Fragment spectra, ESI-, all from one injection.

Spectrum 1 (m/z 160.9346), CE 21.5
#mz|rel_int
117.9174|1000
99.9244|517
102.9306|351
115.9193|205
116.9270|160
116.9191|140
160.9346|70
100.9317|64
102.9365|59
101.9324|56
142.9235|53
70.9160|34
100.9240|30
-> Likely inorganic or metal-containing ion. Confidence 0.80. The spectrum may be mixed. tR 16.8 min.

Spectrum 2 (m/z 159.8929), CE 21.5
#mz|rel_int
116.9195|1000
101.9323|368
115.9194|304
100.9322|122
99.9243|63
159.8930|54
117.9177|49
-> Likely inorganic or metal-containing ion. Confidence 0.80. The spectrum may be mixed. tR 16.8 min.

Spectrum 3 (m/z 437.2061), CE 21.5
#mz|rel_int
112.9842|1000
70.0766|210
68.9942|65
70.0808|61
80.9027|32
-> Ion formula probably C23H30N2NaO5-. Another ion of the same compound would help confirm this. tR 16.9 min.

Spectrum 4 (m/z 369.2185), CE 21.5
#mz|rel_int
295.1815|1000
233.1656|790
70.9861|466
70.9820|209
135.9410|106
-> Composition C22H29N2O3-; not identified further. This scan alone may not settle the call. Confidence 0.92. tR 16.9 min.
Peak formulas, by exact mass: m/z 295.1815 C19H23N2O- loss of C3H6O2 | m/z 233.1656 C14H21N2O- loss of C8H8O2

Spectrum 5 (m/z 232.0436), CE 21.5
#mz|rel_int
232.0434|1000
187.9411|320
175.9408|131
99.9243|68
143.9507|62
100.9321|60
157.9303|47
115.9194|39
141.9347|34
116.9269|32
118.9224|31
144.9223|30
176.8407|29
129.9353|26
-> Likely inorganic or metal-containing ion. Confidence 0.80. The spectrum may be mixed. tR 16.9 min.

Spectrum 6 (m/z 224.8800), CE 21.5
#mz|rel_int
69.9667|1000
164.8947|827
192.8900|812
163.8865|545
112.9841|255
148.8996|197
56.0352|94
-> Likely inorganic or metal-containing ion. Confidence 0.80. tR 16.9 min.

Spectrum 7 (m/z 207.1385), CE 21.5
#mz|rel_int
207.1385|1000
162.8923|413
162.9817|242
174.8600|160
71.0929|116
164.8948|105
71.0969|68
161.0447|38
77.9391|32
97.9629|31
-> Ion formula probably C13H19O2-. Possibly formed in the source. The spectrum may be mixed. tR 16.9 min.

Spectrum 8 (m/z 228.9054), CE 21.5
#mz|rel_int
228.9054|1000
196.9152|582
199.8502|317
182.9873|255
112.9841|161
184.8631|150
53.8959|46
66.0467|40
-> Likely inorganic or metal-containing ion. Confidence 0.80. The spectrum may be mixed. tR 17.0 min.

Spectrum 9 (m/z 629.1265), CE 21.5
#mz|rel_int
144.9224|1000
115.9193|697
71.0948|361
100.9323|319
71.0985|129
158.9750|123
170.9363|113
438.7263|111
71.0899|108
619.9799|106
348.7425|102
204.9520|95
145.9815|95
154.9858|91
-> Likely inorganic or metal-containing ion. This scan alone may not settle the call. Confidence 0.78. tR 17.0 min.

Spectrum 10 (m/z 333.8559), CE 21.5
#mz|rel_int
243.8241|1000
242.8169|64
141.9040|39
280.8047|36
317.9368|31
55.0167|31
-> Likely inorganic or metal-containing ion. This scan alone may not settle the call. Confidence 0.78. tR 17.0 min.

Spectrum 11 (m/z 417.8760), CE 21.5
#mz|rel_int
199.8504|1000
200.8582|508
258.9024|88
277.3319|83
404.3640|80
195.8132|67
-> Likely inorganic or metal-containing ion. Confidence 0.80. tR 17.0 min.

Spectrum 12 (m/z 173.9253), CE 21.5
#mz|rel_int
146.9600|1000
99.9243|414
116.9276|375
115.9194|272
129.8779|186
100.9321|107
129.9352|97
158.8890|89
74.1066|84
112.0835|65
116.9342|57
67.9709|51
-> Likely inorganic or metal-containing ion. Confidence 0.80. tR 17.0 min.

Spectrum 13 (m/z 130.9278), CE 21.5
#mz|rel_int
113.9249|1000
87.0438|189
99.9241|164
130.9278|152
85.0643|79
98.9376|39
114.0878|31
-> Likely inorganic or metal-containing ion. Confidence 0.80. tR 17.0 min.

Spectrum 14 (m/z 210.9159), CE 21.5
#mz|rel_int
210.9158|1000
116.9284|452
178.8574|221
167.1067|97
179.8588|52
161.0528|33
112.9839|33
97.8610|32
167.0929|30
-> Likely inorganic or metal-containing ion. Confidence 0.80. tR 17.0 min.

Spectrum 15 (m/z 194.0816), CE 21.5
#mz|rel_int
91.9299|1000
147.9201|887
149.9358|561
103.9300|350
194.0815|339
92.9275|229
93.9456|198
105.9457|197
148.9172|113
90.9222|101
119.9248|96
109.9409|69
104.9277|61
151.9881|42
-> Likely inorganic or metal-containing ion. Confidence 0.80. The spectrum may be mixed. tR 17.0 min.

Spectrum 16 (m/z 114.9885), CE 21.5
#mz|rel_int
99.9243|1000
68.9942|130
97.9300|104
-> Likely inorganic or metal-containing ion. This scan alone may not settle the call. Confidence 0.78. The spectrum may be mixed. tR 17.0 min.

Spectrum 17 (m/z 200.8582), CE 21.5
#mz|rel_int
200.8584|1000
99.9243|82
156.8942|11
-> Likely inorganic or metal-containing ion. This scan alone may not settle the call. Confidence 0.78. tR 17.0 min.

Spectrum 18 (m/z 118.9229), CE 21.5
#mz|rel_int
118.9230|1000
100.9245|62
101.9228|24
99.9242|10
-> Likely inorganic or metal-containing ion. Confidence 0.80. tR 17.0 min.

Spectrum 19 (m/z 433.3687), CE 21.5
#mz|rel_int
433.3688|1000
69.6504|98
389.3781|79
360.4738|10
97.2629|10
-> Composition C28H49O3-; not identified further. This scan alone may not settle the call. tR 17.0 min.

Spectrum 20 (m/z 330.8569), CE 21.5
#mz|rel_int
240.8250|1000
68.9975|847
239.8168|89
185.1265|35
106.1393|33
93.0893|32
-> Likely inorganic or metal-containing ion. This scan alone may not settle the call. Confidence 0.78. tR 17.0 min.

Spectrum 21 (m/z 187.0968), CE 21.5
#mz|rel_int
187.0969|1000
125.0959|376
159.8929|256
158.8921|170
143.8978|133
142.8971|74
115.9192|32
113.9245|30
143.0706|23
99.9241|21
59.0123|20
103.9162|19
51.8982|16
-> Likely inorganic or metal-containing ion. This scan alone may not settle the call. Confidence 0.78. tR 17.0 min.

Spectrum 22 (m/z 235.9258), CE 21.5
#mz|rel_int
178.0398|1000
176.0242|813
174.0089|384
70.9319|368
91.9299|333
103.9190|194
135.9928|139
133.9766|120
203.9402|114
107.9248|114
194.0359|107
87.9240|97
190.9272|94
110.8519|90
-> Likely inorganic or metal-containing ion. This scan alone may not settle the call. Confidence 0.78. tR 17.1 min.

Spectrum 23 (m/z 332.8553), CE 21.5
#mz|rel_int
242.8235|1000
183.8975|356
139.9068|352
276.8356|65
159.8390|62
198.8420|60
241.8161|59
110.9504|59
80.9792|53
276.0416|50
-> Likely inorganic or metal-containing ion. Confidence 0.80. tR 17.1 min.

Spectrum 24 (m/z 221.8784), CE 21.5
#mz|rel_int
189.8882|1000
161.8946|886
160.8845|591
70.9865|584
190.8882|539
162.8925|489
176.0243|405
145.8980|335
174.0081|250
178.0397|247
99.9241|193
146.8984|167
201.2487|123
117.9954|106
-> Likely inorganic or metal-containing ion. Confidence 0.80. tR 17.1 min.

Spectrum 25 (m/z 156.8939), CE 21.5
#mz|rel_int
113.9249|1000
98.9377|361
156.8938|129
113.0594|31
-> Likely inorganic or metal-containing ion. Confidence 0.80. The spectrum may be mixed. tR 17.1 min.

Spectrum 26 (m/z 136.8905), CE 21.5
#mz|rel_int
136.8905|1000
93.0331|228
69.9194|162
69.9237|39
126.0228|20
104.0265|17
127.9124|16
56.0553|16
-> Likely inorganic or metal-containing ion. This scan alone may not settle the call. Confidence 0.78. tR 17.1 min.

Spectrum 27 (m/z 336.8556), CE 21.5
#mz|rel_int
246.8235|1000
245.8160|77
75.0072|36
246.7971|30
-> Likely inorganic or metal-containing ion. This scan alone may not settle the call. Confidence 0.78. tR 17.1 min.

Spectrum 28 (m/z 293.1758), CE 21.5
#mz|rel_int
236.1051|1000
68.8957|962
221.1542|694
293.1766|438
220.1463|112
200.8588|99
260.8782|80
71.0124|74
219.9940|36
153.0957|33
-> Composition C17H25O4-; not identified further. This scan alone may not settle the call. Confidence 0.96. tR 17.1 min.
Peak formulas, by exact mass: m/z 293.1766 C17H25O4- precursor | m/z 236.1051 C13H16O4-• | m/z 221.1542 C14H21O2- loss of C3H4O2 | m/z 220.1463 C14H20O2-•

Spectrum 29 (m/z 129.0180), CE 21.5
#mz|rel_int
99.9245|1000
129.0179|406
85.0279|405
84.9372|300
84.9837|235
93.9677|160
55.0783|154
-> Likely inorganic or metal-containing ion. Confidence 0.80. The spectrum may be mixed. tR 17.1 min.

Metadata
Organism or sample type: Solanum lycopersicum
Acquired on: Thermo Q Exactive Plus Orbitrap
Extract: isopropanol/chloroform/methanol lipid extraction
Strain: Moneymaker
Treatment: hypoxia (48 h waterlogging)
Method: C30 reversed phase, negative mode
Material: roots
Sample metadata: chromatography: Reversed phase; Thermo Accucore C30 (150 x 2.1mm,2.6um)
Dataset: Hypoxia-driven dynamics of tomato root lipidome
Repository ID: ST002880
